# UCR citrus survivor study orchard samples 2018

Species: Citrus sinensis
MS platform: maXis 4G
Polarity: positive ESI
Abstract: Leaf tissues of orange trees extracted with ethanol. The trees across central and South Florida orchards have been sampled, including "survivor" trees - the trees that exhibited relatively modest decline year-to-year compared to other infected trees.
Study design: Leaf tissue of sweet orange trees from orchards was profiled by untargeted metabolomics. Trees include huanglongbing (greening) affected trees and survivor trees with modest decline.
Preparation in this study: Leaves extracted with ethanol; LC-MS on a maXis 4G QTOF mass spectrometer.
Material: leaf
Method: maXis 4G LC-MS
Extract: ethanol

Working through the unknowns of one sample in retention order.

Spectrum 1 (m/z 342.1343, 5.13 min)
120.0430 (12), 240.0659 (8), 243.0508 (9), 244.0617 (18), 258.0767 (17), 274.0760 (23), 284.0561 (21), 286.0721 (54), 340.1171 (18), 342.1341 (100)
Main product ions: 286.0721 C15H12NO5+, 284.0561 C15H10NO5+, 258.0767 C14H12NO4+, 240.0659 C14H10NO3+. Tentative composition C19H20NO5+.

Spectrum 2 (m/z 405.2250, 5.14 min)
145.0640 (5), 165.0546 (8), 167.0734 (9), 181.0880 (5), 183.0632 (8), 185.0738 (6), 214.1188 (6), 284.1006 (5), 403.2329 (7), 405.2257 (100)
Tentative composition C21H34NaO6+. This scan alone may not settle the call.

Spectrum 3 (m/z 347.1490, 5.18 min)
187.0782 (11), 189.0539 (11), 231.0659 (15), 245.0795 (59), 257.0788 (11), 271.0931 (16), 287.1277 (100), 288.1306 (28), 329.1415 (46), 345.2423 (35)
Tentative composition C19H23O6+. This ion alone may not settle the call.

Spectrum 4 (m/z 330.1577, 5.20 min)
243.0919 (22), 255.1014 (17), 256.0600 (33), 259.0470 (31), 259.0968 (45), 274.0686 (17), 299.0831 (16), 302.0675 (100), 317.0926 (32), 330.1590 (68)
The ion is C19H21N3NaO+. This ion alone may not settle the call. Some main peaks are unassigned, so the spectrum may be mixed.

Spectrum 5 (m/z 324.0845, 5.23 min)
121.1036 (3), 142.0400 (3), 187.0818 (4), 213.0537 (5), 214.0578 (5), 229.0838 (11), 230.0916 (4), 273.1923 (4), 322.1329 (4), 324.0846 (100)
The ion is C16H15NNaO5+. This ion alone may not settle the call.

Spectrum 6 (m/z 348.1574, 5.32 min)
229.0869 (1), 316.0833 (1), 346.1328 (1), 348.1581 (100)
Tentative composition C20H23NNaO3+.

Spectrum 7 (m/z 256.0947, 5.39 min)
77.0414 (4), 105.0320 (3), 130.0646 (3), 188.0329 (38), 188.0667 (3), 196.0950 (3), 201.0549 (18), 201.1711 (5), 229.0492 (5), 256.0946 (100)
Peaks explained: 201.0549 C12H9O3+, 188.0329 C8H7NNaO3+, 130.0646 C9H8N+, 105.0320 C5H6NaO+. Tentative composition C13H15NNaO3+.

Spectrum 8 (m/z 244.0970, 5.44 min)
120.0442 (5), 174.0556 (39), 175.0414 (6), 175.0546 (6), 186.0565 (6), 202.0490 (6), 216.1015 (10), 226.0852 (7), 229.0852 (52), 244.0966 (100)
Fragments: 216.1015 C13H14NO2+, 174.0556 C10H8NO2+. Likely formula C14H13NO3 ([M+H]+, ion C14H14NO3+).
